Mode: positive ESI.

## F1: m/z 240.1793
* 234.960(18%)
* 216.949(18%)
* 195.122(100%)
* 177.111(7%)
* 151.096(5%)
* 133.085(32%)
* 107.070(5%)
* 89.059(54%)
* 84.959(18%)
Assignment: [M+NH4]+ of C10H22O5, probably 3,6,9,12-Tetraoxatetradecan-1-ol, CCOCCOCCOCCOCCO. Class: Organooxygen compounds. Observed at 1.8 min.
Peak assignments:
- 195.122 = C8H19O5+ loss of C2H7N
- 177.111 = C8H17O4+ loss of C2H9NO
- 151.096 = C6H15O4+ (*OCCOCCOCCO)
- 107.070 = C4H11O3+ (*OCCOCCO)
- 89.059 = C4H9O2+ loss of C6H17NO3
Candidates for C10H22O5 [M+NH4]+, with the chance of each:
- 3,6,9,12-Tetraoxatetradecan-1-ol, CCOCCOCCOCCOCCO 71%
- something else 29%

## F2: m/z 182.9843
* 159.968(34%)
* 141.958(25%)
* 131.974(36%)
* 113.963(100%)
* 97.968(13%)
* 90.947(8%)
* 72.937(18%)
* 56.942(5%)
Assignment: Reads as inorganic or metal-containing ion. Observed at 1.8 min.

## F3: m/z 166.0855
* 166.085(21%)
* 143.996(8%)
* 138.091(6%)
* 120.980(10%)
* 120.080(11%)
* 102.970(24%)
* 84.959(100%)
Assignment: Composition C9H12NO2+; not identified further. Much of the strong signal is not assigned to this ion. Observed at 1.8 min.

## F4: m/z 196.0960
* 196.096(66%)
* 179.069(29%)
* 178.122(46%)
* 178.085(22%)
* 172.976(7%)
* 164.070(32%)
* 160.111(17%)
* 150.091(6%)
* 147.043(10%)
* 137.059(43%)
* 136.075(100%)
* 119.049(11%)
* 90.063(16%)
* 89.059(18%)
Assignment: C10H14NO3+; most likely C10H13NO3 as [M+H]+. No structure assigned. A better scan would help confirm this. Observed at 1.8 min.
Peak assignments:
- 196.096 = precursor
- 179.069 = C10H11O3+ loss of NH3
- 178.085 = C10H12NO2+ loss of H2O
- 164.070 = C9H10NO2+ loss of CH4O
- 150.091 = C9H12NO+ loss of CH2O2
- 147.043 = C9H7O2+ loss of CH7NO
- 137.059 = C8H9O2+ loss of C2H5NO
- 136.075 = C8H10NO+ loss of C2H4O2
- 119.049 = C8H7O+ loss of C2H7NO2
- 89.059 = C4H9O2+ loss of C6H5NO
Candidates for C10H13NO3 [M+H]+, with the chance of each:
- Tyrosine methyl ester, COC(=O)C(N)Cc1ccc(O)cc1 10%
- something else 90%

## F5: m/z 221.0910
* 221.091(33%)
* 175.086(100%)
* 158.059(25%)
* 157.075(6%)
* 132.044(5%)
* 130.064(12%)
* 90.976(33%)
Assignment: Tentatively Oxindolylalanine, NC(CC1C(=O)Nc2ccccc21)C(=O)O (C11H12N2O3, [M+H]+). Observed at 1.8 min.
Peak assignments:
- 221.091 = precursor
- 175.086 = C10H11N2O+ loss of CH2O2
- 158.059 = C10H8NO+ loss of CH5NO2
- 157.075 = C10H9N2+ loss of CH2O2 + H2O
- 132.044 = C8H6NO+ loss of C3H7NO2
- 130.064 = C9H8N+ loss of C2H5NO3
Candidates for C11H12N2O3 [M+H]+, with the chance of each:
- Oxindolylalanine, NC(CC1C(=O)Nc2ccccc21)C(=O)O 63%
- O=C(O)C1CC2c3ccccc3NOC2N1 4%
- 2-(3-amino-2-oxo-3,4-dihydro-1H-quinolin-4-yl)acetic acid, NC1C(=O)Nc2ccccc2C1CC(=O)O 4%
- O=C(O)C1CC2(O)c3ccccc3NC2N1 3%
- something else 26%

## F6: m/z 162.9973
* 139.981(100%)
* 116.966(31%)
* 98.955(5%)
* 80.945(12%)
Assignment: Reads as inorganic or metal-containing ion. Observed at 1.8 min.

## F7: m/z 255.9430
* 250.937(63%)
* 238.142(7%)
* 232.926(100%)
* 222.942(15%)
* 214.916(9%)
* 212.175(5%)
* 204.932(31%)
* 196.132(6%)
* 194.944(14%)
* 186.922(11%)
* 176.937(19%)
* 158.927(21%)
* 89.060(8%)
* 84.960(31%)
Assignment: Reads as inorganic or metal-containing ion. Observed at 1.8 min.

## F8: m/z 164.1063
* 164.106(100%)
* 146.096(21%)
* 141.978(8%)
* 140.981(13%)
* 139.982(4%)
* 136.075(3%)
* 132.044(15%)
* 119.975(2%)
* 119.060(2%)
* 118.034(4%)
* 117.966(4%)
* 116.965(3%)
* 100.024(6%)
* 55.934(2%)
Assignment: C10H14NO+; most likely C10H13NO as [M+H]+. No structure assigned. Observed at 1.8 min.

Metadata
Listed for the study as a whole: environmental samples, Synechococcus
Instrument: Q Exactive Plus
Preparation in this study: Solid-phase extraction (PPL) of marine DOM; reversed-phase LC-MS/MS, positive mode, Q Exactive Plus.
Method: positive mode MS2, Q Exactive Plus
Material: algal extract
Data set: DOM Inter-Laboratory-LCMS-2021-Lab030
Tags: DOM, Interlab study
